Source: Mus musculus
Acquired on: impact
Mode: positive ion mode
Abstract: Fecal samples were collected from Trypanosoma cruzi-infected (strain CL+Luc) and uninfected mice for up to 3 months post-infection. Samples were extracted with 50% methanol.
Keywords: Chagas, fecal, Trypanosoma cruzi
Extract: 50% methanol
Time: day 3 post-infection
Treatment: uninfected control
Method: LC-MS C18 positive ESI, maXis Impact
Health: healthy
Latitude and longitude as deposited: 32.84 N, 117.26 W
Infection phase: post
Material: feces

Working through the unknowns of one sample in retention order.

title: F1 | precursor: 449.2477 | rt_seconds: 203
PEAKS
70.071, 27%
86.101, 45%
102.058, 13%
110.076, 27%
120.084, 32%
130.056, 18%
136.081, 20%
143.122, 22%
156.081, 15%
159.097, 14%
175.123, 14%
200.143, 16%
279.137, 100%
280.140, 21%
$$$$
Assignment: No confident match or formula.

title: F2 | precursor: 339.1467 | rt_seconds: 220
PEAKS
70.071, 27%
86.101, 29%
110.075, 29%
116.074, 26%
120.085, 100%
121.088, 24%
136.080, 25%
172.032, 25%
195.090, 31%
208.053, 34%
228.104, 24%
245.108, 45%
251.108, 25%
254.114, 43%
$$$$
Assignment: No annotation.

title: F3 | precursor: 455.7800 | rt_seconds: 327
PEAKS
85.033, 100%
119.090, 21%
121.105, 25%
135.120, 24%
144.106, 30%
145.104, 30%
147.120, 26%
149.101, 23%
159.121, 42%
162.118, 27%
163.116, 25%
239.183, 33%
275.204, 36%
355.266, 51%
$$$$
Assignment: No confident match or formula.

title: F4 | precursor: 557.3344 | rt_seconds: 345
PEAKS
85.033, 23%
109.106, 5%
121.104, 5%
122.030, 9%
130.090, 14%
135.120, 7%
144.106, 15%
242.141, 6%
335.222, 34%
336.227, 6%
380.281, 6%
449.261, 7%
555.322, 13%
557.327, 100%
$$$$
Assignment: Unknown.

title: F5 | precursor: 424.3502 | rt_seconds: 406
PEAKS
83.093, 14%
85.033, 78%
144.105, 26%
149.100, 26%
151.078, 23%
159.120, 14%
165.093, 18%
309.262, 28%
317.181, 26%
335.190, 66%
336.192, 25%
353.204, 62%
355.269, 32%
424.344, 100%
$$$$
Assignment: Unknown.

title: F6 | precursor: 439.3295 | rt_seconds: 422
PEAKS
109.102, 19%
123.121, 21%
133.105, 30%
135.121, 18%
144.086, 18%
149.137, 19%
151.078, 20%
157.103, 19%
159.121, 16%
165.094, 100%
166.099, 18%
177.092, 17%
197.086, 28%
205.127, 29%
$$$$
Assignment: No confident match or formula.

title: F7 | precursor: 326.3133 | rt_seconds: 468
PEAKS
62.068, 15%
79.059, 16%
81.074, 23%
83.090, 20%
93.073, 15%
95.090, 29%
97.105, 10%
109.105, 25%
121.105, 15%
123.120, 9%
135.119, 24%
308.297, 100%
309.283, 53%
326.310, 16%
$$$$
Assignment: No confident match or formula.

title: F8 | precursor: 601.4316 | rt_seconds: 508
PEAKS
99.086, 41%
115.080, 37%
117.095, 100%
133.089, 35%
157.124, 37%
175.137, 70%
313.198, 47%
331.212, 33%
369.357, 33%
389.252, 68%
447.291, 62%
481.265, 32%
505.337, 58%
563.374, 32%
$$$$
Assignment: No confident match or formula.
